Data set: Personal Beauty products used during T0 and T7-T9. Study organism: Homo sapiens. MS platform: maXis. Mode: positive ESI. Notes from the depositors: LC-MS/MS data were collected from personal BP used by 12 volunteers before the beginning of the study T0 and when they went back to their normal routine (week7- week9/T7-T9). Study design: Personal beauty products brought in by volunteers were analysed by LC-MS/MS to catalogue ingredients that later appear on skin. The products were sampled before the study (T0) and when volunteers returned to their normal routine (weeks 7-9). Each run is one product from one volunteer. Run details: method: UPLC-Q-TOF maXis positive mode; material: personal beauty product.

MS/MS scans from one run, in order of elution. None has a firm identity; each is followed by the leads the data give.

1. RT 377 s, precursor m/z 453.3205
107.0844 / 108 "C8H11+";
135.1154 / 365 "C10H15+";
139.0754 / 241 "C8H11O2+";
149.1300 / 398;
150.1364 / 110;
153.0958 / 103;
153.1285 / 229 "C10H17O+";
177.1276 / 444 "C12H17O+";
187.0047 / 104;
195.1369 / 150 "C12H19O2+";
209.1530 / 1000 "C13H21O2+";
210.1587 / 115;
227.1636 / 752 "C13H23O3+";
228.1114 / 198;
228.1656 / 163;
249.1462 / 374 "C15H21O3+";
250.1497 / 153;
337.2086 / 120
Which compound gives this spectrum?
Tentative composition C26H45O6+. Estimated probability 0.81.

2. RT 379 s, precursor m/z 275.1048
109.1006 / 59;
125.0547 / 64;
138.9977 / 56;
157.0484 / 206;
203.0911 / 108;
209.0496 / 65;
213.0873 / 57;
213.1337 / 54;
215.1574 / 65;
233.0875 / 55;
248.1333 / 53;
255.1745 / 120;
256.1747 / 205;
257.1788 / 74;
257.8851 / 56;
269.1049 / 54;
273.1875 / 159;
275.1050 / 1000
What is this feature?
Unknown.

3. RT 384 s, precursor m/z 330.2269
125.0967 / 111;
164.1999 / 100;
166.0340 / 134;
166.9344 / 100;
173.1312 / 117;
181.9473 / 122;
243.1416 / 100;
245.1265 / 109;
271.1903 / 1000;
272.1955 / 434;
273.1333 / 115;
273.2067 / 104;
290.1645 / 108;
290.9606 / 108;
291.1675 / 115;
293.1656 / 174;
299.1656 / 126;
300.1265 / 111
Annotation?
Tentative formulas, best first: C17H32NO5+ (score 0.20, explains 39%).

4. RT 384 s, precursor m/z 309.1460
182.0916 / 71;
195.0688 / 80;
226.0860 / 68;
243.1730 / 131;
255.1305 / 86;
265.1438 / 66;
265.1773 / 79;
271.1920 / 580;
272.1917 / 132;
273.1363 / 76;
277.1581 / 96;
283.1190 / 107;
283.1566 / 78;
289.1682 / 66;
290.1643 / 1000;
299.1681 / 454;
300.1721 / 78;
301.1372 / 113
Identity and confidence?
Tentative composition C15H26KO4+. This ion alone may not settle the call. Much of the strong signal is not assigned to this ion.

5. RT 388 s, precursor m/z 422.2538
135.0443 / 1000 "C8H7O2+";
136.0467 / 105;
191.0704 / 72 "C11H11O3+";
201.0920 / 146 "C13H13O2+";
202.0933 / 50;
355.1895 / 73 "C22H27O4+ (CH9NO2 lost)";
373.2006 / 196 "C22H29O5+ (CH7NO lost)";
374.2068 / 62;
387.2186 / 136 "C23H31O5+ (H2O + NH3 lost)";
388.2203 / 47;
405.2274 / 111 "C23H33O6+ (NH3 lost)";
406.2336 / 49
Best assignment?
Tentative composition C23H36NO6+. Estimated probability 0.80.

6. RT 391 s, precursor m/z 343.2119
133.1057 / 79;
149.1295 / 73;
159.1153 / 73 "C12H15+";
163.0708 / 76;
179.1433 / 88 "C12H19O+";
191.1437 / 91 "C13H19O+";
205.1204 / 203;
219.1369 / 225;
247.1336 / 316 "C15H19O3+ (C3H12O3 lost)";
251.1647 / 329 "C15H23O3+ (C3H8O3 lost)";
261.1444 / 119;
265.1449 / 115 "C15H21O4+ (C3H10O2 lost)";
279.1588 / 1000 "C16H23O4+ (C2H8O2 lost)";
280.1653 / 143;
297.1700 / 509 "C16H25O5+ (C2H6O lost)";
298.1723 / 143;
311.1851 / 502 "C17H27O5+ (CH4O lost)";
312.1879 / 115
Best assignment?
Tentative composition C18H31O6+. Estimated probability 0.72.

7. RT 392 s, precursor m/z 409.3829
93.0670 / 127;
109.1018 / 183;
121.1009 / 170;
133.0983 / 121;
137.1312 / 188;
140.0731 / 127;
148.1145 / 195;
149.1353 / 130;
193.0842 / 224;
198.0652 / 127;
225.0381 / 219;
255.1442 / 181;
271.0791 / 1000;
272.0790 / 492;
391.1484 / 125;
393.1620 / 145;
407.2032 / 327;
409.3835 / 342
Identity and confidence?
Tentative composition C30H49+. This ion alone may not settle the call. Much of the strong signal is not assigned to this ion.

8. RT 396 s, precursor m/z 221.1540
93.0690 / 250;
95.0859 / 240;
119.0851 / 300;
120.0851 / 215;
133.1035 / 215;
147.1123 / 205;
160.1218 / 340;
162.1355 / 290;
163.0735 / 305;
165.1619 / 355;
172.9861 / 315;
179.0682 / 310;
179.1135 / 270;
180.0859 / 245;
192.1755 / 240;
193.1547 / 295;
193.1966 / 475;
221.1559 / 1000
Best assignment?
Low-mass fragments fit 95.0859 C7H11+.

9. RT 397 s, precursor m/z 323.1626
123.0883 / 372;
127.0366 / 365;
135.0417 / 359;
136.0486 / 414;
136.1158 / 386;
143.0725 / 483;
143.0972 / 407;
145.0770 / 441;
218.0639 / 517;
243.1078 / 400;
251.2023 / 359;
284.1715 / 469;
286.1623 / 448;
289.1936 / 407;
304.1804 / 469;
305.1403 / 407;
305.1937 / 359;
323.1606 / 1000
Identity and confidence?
Tentative composition C16H28KO4+. This ion alone may not settle the call. Much of the strong signal is not assigned to this ion.

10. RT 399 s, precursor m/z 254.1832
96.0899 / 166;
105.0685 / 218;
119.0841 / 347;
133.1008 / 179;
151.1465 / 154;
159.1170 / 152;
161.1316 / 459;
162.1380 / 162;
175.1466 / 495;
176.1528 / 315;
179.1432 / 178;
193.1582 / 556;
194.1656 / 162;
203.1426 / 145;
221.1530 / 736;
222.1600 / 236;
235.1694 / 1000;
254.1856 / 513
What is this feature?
Ion formula C15H25O3+; adduct and structure open. What was isolated is the M+1 isotope of that ion. Estimated probability 0.93.

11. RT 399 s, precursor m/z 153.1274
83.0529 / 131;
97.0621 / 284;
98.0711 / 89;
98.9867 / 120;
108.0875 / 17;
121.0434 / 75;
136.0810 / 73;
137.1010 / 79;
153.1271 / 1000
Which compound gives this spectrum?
Tentative composition C10H17O+.

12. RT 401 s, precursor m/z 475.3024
95.0821 / 71;
136.0439 / 66;
165.0531 / 95;
203.1845 / 65;
209.0180 / 69;
222.1044 / 72;
245.1828 / 69;
249.1458 / 1000 "C13H22NaO3+";
249.2055 / 72 "C13H29O4+";
250.1476 / 153;
255.1438 / 77;
329.1300 / 76;
333.1369 / 64;
334.2169 / 74;
359.2122 / 81;
359.7685 / 70;
361.2028 / 85;
473.2922 / 67
What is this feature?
Tentatively Methyl dihydrojasmonate, CCCCCC1C(=O)CCC1CC(=O)OC (C13H22O3, [2M+Na]+). This ion alone may not settle the call. Estimated probability 0.53.

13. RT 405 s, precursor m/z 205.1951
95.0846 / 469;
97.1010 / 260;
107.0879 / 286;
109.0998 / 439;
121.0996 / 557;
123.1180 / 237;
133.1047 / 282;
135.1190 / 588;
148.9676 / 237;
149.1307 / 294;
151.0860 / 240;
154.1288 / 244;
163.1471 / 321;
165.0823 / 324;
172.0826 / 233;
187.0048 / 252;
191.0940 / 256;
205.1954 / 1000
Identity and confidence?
Ion formula C15H25+; adduct and structure open. Much of the strong signal is not assigned to this ion.

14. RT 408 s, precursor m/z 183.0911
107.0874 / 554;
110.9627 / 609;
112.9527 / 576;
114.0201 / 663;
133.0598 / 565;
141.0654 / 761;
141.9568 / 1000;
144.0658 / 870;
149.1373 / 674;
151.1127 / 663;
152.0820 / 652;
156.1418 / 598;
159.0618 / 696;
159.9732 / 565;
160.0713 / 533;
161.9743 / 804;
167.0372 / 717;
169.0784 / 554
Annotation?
Low-mass fragments fit 144.0658 C6H10NO3+.

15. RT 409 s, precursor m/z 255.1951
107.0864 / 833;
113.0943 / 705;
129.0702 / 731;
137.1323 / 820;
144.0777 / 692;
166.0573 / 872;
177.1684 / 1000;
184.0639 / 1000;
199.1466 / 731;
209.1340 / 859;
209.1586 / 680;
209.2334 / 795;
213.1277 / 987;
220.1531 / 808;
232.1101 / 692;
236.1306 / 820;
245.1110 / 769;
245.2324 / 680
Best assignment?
Tentative composition C15H27O3+. Much of the strong signal is not assigned to this ion.
